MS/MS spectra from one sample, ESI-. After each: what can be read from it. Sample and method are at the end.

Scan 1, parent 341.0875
59.014 68 (C2H3O2-)
71.014 47 (C3H3O2-)
89.024 63 (C3H5O3-)
135.045 999 (C8H7O2-)
136.049 51
179.035 870 (C9H7O4-)
180.038 50
What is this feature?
[M-H]- of C15H18O9; probably Caffeic acid 3-glucoside, O=C(O)C=Cc1ccc(O)c(OC2OC(CO)C(O)C(O)C2O)c1 or a near isomer. Class: Organooxygen compounds. Collision energy 27.5.
Candidates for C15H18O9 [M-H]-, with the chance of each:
Glucocaffeic acid, O=C(O)C=Cc1ccc(OC2OC(CO)C(O)C(O)C2O)c(O)c1 (0.10)
Caffeic acid hexoside, O=C(C=Cc1ccc(O)c(O)c1)OC1OC(CO)C(O)C(O)C1O (0.10)
Caffeic acid 3-glucoside, O=C(O)C=Cc1ccc(O)c(OC2OC(CO)C(O)C(O)C2O)c1 (0.06)
something else (0.74)

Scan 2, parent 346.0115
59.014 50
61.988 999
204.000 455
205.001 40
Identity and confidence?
No formula scored well. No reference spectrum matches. Collision energy 27.5.

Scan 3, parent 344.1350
59.014 352 (C2H3O2-)
61.988 257
71.014 381 (C3H3O2-)
72.009 145 (C2H2NO2-)
74.025 177 (C2H4NO2-)
88.040 268 (C3H6NO2-)
89.024 280 (C3H5O3-)
114.056 191 (C5H8NO2-)
115.004 178 (C4H3O4-)
147.045 329 (C9H7O2-)
164.072 999 (C9H10NO2-)
181.051 156 (C9H9O4-)
228.172 388
301.152 167
Best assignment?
Ion formula probably C15H22NO8-. Collision energy 27.5.

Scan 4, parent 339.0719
105.035 36
133.030 86 (C8H5O2-)
177.019 999 (C9H5O4-)
178.023 55
Which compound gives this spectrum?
[M-H]- of C15H16O9; a weak lead is Esculin, O=c1ccc2cc(OC3OC(CO)C(O)C(O)C3O)c(O)cc2o1 or something close to it. Class: Coumarins and derivatives. Collision energy 27.5.
Candidates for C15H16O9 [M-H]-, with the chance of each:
Esculin, O=c1ccc2cc(OC3OC(CO)C(O)C(O)C3O)c(O)cc2o1 (0.52)
Cichoriin, O=c1ccc2cc(O)c(OC3OC(CO)C(O)C(O)C3O)cc2o1 (0.06)
Daphnin, O=c1ccc2ccc(OC3OC(CO)C(O)C(O)C3O)c(O)c2o1 (0.04)
something else (0.38)

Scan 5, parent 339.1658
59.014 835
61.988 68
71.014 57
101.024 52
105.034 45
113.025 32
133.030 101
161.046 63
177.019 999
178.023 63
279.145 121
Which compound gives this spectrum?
Neutral losses: C2H4O2 to 279.145. By mass alone: 101.024 C4H5O3-, 71.014 C3H3O2-, 59.014 C2H3O2-. No formula scored well. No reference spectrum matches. Collision energy 27.5.

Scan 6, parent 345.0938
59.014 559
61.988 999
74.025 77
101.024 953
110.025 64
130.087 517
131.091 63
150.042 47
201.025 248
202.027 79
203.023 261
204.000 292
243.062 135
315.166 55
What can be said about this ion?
Ranked ion formulas (unconfirmed): C13H17N2O9- (score 0.81, explains 73%). Assuming C13H17N2O9-: assigned ions: 243.062 C9H11N2O6-, 201.025 C4H9O9-, 130.087 C6H12NO2-, 110.025 C5H4NO2-, 101.024 C4H5O3-, 74.025 C2H4NO2-, 59.014 C2H3O2-. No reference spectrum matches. Collision energy 27.5.

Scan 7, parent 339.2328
163.113 999 (C11H15O- from *c1cc(C)cc(C(C)(C)C)c1O)
164.116 45
339.233 817 (precursor)
Which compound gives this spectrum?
[M-H]- of C23H32O2, probably 2,2`-Methylenebis(6-tert-butyl-p-cresol), Cc1cc(Cc2cc(C)cc(C(C)(C)C)c2O)c(O)c(C(C)(C)C)c1. Class: Benzene and substituted derivatives. Collision energy 27.5.
Candidates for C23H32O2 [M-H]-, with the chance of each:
2,2`-Methylenebis(6-tert-butyl-p-cresol), Cc1cc(Cc2cc(C)cc(C(C)(C)C)c2O)c(O)c(C(C)(C)C)c1 (0.88)
something else (0.12)

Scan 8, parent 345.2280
59.014 21 (C2H3O2-)
61.988 18
85.066 45 (C5H9O-)
115.077 39 (C6H11O2-)
125.098 26 (C8H13O-)
127.113 23 (C8H15O-)
155.108 26 (C9H15O2-)
171.103 172 (C9H15O3-)
183.139 42 (C11H19O2-)
211.134 192 (C12H19O3-)
212.138 17
229.144 166 (C12H21O4-)
230.148 18
345.228 999 (precursor)
Identity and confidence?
A weak lead: FA 18:1;O4, C18H34O6, [M-H]-. Collision energy 27.5.

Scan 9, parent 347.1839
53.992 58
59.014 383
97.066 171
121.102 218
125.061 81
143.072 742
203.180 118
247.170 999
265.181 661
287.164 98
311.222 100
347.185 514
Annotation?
By mass alone: 143.072 C7H11O3-, 125.061 C7H9O2-, 121.102 C9H13-, 97.066 C6H9O-, 59.014 C2H3O2-. No formula scored well. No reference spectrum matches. Collision energy 27.5.

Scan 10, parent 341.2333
69.035 48 (C4H5O-)
119.087 95 (C9H11-)
125.097 32
127.113 57 (C8H15O-)
137.097 349 (C9H13O-)
171.103 999 (C9H15O3-)
172.106 56
201.113 304 (C10H17O4-)
273.185 33
291.198 55 (C18H27O3- (loss of CH6O2))
309.207 189 (C18H29O4- (loss of CH4O))
341.233 177 (precursor)
Best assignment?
A weak lead: FA 18:2;O3 methyl ester, C19H34O5, [M-H]-. Collision energy 27.5.

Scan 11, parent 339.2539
59.014 999 (C2H3O2-)
279.233 62 (C18H31O2- (loss of C2H4O2))
297.243 404 (C18H33O3- (loss of C2H2O))
298.248 45
339.254 129 (precursor)
Which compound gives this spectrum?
[M-H]- of C20H36O4; a weak lead is 8-acetyloxyoctadec-9-enoic acid, CCCCCCCCC=CC(CCCCCCC(=O)O)OC(C)=O or something close to it. Class: Fatty Acyls. Collision energy 27.5.
Candidates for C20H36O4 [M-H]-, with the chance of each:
8-acetyloxyoctadec-9-enoic acid, CCCCCCCCC=CC(CCCCCCC(=O)O)OC(C)=O (0.18)
12-acetyloxyoctadec-9-enoic acid, CCCCCCC(CC=CCCCCCCCC(=O)O)OC(C)=O (0.14)
10-acetyloxyoctadec-8-enoic acid, CCCCCCCCC(C=CCCCCCCC(=O)O)OC(C)=O (0.09)
9-acetyloxyoctadec-12-enoic acid, CCCCCC=CCCC(CCCCCCCC(=O)O)OC(C)=O (0.06)
2-acetyloxyoctadec-9-enoic acid, CCCCCCCCC=CCCCCCCC(OC(C)=O)C(=O)O (0.06)
something else (0.47)

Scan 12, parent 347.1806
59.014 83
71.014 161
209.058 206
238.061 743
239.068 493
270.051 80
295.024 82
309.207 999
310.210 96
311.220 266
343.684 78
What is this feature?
By mass alone: 71.014 C3H3O2-, 59.014 C2H3O2-. No formula scored well. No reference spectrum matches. Collision energy 27.5.

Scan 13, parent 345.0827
59.014 47 (C2H3O2-)
130.087 57
137.024 51 (C7H5O3-)
139.004 39
141.019 31
165.019 69 (C8H5O4-)
165.991 34
181.014 64 (C8H5O5-)
182.022 999 (C8H6O5-•)
183.030 859 (C8H7O5-)
184.033 52
301.196 32
345.082 609 (precursor)
Identity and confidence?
[M-H]- of C14H18O10; a weak lead is CC(=O)c1c(O)cc(O)c(O)c1OC1OC(CO)C(O)C(O)C1O or something close to it. Class: Organooxygen compounds. Collision energy 27.5.
Candidates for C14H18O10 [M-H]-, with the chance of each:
CC(=O)c1c(O)cc(O)c(O)c1OC1OC(CO)C(O)C(O)C1O (0.14)
CC(=O)c1c(O)cc(O)c(OC2OC(CO)C(O)C(O)C2O)c1O (0.09)
CC(=O)c1c(OC2OC(CO)C(O)C(O)C2O)cc(O)c(O)c1O (in silico) (0.04)
something else (0.73)

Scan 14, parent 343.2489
125.097 76 (C8H13O-)
127.113 125 (C8H15O-)
139.113 96 (C9H15O-)
151.113 24
155.108 43 (C9H15O2-)
165.092 49 (C10H13O2-)
171.103 308 (C9H15O3-)
199.098 38 (C10H15O4-)
201.113 662 (C10H17O4-)
202.116 45
275.201 45
293.212 37 (C18H29O3- (loss of CH6O2))
311.223 92 (C18H31O4- (loss of CH4O))
343.249 999 (precursor)
Identity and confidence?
Likely formula C19H36O5 ([M-H]-, ion C19H35O5-). Collision energy 27.5.
Candidates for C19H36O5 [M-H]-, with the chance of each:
CCCCCC=CC(OC)C(O)C(O)CCCCCCCC(=O)O (in silico) (0.06)
something else (0.94)

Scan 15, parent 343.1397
59.014 999 (C2H3O2-)
71.014 64 (C3H3O2-)
89.024 76 (C3H5O3-)
101.024 40 (C4H5O3-)
114.056 84
130.087 124
131.091 32
165.066 39
What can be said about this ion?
Likely formula C16H24O8 ([M-H]-, ion C16H23O8-). Collision energy 27.5.

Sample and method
Source given for the study: Lycium chinense
Mass spectrometer: Q Exactive
Data set: Reference metabolome of Lycium chinense, several tissues, redundant spectra removed
